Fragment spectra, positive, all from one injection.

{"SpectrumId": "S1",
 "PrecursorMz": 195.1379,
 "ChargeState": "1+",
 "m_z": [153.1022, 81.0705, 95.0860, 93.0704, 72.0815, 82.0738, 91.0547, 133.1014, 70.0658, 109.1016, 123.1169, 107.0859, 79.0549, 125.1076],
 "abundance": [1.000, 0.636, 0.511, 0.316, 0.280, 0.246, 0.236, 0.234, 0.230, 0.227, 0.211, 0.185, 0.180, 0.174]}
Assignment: Small ions: 153.1022 C8H13N2O+, 133.1014 C10H13+, 125.1076 C7H13N2+, 123.1169 C9H15+, 109.1016 C8H13+, 107.0859 C8H11+, 95.0860 C7H11+, 93.0704 C7H9+, 91.0547 C7H7+, 81.0705 C6H9+, 79.0549 C6H7+, 72.0815 C4H10N+. Often a marker: 91.0547 (benzyl or tropylium); isomers are possible. RT = 9.9 min

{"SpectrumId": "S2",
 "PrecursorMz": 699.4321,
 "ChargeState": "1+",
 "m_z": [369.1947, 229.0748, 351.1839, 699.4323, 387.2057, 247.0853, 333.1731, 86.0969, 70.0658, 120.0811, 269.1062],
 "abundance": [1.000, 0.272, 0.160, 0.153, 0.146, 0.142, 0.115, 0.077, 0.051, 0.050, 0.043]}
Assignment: Small ions: 86.0969 C5H12N+, 70.0658 C4H8N+. RT = 10.0 min

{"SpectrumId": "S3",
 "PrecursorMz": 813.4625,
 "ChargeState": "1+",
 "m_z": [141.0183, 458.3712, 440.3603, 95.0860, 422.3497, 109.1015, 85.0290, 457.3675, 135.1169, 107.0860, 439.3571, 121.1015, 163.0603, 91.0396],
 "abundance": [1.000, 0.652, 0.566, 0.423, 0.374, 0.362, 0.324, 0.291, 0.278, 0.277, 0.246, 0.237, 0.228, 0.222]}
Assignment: Small ions: 135.1169 C10H15+, 121.1015 C9H13+, 109.1015 C8H13+, 107.0860 C8H11+, 95.0860 C7H11+, 91.0396 C3H7O3+, 85.0290 C4H5O2+. RT = 10.0 min

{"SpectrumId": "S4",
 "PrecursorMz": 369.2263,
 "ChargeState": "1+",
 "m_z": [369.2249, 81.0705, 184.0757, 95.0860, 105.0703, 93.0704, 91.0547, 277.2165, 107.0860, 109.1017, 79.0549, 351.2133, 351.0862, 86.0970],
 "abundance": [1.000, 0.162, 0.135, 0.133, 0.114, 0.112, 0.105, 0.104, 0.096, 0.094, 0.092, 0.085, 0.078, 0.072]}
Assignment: Small ions: 109.1017 C8H13+, 107.0860 C8H11+, 105.0703 C8H9+, 95.0860 C7H11+, 93.0704 C7H9+, 91.0547 C7H7+, 86.0970 C5H12N+, 81.0705 C6H9+, 79.0549 C6H7+. Often a marker: 91.0547 (benzyl or tropylium); isomers are possible. RT = 10.0 min

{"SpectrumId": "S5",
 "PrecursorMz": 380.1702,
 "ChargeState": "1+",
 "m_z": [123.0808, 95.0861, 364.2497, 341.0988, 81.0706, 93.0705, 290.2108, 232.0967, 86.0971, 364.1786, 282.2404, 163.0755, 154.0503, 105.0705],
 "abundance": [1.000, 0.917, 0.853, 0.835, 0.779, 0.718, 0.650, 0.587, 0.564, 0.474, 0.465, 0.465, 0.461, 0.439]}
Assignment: Best ion formula, uncertain: C19H26NO7+. (p = 0.85). RT = 10.1 min.
Assigned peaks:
232.0967 C13H14NO3+
163.0755 C10H11O2+
154.0503 C7H8NO3+
123.0808 C8H11O+
105.0705 C8H9+
95.0861 C7H11+
93.0705 C7H9+
86.0971 C5H12N+
81.0706 C6H9+

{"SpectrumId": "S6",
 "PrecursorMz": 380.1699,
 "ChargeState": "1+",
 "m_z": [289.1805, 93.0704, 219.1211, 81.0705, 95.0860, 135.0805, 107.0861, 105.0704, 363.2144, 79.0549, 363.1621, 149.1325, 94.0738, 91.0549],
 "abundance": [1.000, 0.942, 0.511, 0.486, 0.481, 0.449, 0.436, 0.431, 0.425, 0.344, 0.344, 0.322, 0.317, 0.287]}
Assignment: Best ion formula, uncertain: C19H26NO7+. (p = 0.78). RT = 10.2 min.
Assigned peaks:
289.1805 C18H25O3+ (CHNO4 lost)
149.1325 C11H17+
135.0805 C9H11O+
107.0861 C8H11+
105.0704 C8H9+
95.0860 C7H11+
93.0704 C7H9+
91.0549 C7H7+
81.0705 C6H9+
79.0549 C6H7+

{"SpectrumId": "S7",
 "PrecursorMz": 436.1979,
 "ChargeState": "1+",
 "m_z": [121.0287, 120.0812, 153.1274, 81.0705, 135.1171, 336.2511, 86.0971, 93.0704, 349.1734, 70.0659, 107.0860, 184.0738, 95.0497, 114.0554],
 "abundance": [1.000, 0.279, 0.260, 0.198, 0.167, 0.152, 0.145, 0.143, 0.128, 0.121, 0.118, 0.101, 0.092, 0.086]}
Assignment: Formula candidates: C22H30NO8+ 0.21. Small ions: 153.1274 C10H17O+, 135.1171 C10H15+, 120.0812 C8H10N+, 114.0554 C5H8NO2+, 107.0860 C8H11+, 95.0497 C6H7O+, 93.0704 C7H9+, 86.0971 C5H12N+, 81.0705 C6H9+, 70.0659 C4H8N+. Often a marker: 120.0812 (phenylalanine immonium); isomers are possible. RT = 10.3 min

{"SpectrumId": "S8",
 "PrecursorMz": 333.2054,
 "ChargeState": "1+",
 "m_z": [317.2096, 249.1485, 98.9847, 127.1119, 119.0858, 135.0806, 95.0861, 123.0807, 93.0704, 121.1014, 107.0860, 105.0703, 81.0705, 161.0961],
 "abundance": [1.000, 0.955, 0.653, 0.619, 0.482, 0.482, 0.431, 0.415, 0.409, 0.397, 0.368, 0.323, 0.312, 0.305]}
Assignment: Small ions: 135.0806 C9H11O+, 127.1119 C8H15O+, 123.0807 C8H11O+, 121.1014 C9H13+, 119.0858 C9H11+, 107.0860 C8H11+, 105.0703 C8H9+, 95.0861 C7H11+, 93.0704 C7H9+, 81.0705 C6H9+. RT = 10.4 min

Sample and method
Instrument: Q Exactive
This injection: medium: SY; extract: methanol; run type: medium control
Dataset: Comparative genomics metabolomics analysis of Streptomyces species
